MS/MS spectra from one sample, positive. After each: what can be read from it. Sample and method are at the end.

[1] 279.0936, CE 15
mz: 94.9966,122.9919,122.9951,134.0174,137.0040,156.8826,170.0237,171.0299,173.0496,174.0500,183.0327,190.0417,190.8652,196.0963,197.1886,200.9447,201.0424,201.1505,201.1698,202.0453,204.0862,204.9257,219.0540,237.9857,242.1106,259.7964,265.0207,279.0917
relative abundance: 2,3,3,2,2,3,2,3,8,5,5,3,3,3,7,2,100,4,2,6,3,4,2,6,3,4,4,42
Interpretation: [M+H]+ of C18H15OP; best candidate, uncertain: Triphenylphosphine oxide, O=P(c1ccccc1)(c1ccccc1)c1ccccc1. Some main peaks are unassigned, so the spectrum may be mixed. tR 601 s.

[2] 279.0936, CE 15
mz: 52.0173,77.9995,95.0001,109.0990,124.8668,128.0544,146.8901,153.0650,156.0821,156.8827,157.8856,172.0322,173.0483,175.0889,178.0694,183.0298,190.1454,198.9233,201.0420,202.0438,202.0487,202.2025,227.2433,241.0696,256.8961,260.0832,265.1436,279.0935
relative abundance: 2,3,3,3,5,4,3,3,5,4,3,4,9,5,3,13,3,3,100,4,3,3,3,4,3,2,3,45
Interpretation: Ion formula C18H16OP+; adduct and structure open. Some main peaks are unassigned, so the spectrum may be mixed. tR 601 s.

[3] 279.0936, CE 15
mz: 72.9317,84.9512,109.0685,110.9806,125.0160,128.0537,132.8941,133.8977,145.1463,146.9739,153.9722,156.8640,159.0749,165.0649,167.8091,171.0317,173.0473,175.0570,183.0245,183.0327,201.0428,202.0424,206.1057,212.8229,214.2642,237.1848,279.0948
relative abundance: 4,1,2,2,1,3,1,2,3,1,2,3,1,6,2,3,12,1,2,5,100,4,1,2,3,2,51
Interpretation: Ion formula C18H16OP+; adduct and structure open. A better scan would help confirm this. Some main peaks are unassigned, so the spectrum may be mixed. tR 601 s.

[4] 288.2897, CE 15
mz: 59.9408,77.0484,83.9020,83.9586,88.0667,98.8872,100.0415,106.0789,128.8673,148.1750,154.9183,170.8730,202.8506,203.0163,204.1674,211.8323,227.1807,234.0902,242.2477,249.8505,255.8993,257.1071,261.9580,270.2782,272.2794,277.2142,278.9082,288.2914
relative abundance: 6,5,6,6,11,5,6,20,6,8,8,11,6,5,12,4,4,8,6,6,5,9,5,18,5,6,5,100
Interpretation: Best ion formula, uncertain: C17H38NO2+. tR 602 s.

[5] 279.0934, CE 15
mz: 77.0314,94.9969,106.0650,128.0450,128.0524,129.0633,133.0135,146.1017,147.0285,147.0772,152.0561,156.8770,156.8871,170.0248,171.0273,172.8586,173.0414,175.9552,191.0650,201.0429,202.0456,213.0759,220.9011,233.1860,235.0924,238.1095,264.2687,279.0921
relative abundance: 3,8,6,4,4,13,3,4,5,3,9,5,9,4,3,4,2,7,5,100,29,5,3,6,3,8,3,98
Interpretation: Best ion formula, uncertain: C18H16OP+. Some main peaks are unassigned, so the spectrum may be mixed. tR 602 s.

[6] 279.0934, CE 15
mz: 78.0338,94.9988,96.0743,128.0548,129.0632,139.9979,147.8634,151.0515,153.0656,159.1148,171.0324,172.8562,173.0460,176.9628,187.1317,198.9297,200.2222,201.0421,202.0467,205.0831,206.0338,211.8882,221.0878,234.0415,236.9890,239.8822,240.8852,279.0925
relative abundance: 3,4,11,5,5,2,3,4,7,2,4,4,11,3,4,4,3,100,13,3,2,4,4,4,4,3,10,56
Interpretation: Likely Triphenylphosphine oxide, O=P(c1ccccc1)(c1ccccc1)c1ccccc1 (C18H15OP, [M+H]+). Some main peaks are unassigned, so the spectrum may be mixed. tR 602 s.

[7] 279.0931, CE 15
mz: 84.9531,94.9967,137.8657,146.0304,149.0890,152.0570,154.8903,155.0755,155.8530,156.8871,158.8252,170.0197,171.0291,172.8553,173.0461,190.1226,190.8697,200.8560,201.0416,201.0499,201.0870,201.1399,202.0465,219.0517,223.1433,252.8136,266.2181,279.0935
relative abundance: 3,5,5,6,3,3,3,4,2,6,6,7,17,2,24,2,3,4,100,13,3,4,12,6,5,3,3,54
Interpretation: Ion formula C18H16OP+; adduct and structure open. A better scan would help confirm this. Some main peaks are unassigned, so the spectrum may be mixed. tR 603 s.

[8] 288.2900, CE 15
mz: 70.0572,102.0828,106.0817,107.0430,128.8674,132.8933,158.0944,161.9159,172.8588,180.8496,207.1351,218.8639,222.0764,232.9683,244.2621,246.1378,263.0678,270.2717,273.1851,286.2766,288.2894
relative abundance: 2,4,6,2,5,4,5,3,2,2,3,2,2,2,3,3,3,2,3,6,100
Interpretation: Best ion formula, uncertain: C17H38NO2+. The call may need more than this one scan. tR 603 s.

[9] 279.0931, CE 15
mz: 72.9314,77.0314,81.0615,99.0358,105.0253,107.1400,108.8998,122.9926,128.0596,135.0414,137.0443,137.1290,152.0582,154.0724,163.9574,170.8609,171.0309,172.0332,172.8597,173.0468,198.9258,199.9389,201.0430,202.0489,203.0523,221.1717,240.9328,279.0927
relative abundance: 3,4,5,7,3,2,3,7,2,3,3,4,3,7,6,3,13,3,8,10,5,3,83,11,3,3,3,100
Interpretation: Ion formula C18H16OP+; adduct and structure open. A better scan would help confirm this. Some main peaks are unassigned, so the spectrum may be mixed. tR 603 s.

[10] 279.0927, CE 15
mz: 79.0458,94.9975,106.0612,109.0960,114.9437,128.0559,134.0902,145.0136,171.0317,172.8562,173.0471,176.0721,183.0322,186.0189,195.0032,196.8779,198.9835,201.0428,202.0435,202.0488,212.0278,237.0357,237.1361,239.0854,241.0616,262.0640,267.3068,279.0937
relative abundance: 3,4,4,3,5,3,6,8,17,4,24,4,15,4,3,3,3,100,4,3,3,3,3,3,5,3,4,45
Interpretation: Likely Triphenylphosphine oxide, O=P(c1ccccc1)(c1ccccc1)c1ccccc1 (C18H15OP, [M+H]+). Some main peaks are unassigned, so the spectrum may be mixed. tR 604 s.

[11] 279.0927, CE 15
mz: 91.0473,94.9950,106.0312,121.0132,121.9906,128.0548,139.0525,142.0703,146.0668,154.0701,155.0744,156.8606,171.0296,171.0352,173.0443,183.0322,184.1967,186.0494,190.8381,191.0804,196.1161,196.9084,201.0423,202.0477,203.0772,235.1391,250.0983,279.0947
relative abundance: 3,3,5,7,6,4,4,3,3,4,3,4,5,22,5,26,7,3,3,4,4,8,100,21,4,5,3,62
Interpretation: Ion formula C18H16OP+; adduct and structure open. A better scan would help confirm this. Some main peaks are unassigned, so the spectrum may be mixed. tR 604 s.

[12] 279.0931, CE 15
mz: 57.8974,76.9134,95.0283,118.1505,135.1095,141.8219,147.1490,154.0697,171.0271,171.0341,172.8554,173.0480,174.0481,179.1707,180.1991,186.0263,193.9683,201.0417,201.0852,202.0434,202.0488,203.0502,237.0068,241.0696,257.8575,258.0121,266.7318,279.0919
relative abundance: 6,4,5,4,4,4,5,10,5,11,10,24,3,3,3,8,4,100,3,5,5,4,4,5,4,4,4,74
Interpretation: Ion formula C18H16OP+; adduct and structure open. Some main peaks are unassigned, so the spectrum may be mixed. tR 605 s.

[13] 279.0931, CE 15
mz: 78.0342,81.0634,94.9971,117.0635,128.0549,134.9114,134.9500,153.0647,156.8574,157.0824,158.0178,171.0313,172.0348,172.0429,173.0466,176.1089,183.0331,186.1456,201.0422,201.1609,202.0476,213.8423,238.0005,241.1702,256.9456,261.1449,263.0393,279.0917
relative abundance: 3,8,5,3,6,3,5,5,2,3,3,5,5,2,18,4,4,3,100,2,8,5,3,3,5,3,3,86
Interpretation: Ion formula C18H16OP+; adduct and structure open. A better scan would help confirm this. Some main peaks are unassigned, so the spectrum may be mixed. tR 605 s.

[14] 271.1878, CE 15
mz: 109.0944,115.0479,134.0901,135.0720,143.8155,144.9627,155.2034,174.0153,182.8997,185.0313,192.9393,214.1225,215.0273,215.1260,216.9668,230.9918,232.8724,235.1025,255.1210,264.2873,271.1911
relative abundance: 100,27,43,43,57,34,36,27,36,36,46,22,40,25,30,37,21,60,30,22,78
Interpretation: Mass differences fit C4H8 to 215.1260. No confident formula. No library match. tR 606 s.

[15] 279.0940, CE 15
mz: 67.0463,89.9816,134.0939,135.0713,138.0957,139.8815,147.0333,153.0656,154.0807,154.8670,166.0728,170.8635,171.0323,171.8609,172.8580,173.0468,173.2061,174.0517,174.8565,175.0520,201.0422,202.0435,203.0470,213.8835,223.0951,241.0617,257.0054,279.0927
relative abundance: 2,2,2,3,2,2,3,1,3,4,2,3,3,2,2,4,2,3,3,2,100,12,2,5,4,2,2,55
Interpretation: Ion formula C18H16OP+; adduct and structure open. A better scan would help confirm this. Some main peaks are unassigned, so the spectrum may be mixed. tR 606 s.

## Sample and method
Instrument: Waters SYNAPT G2-S
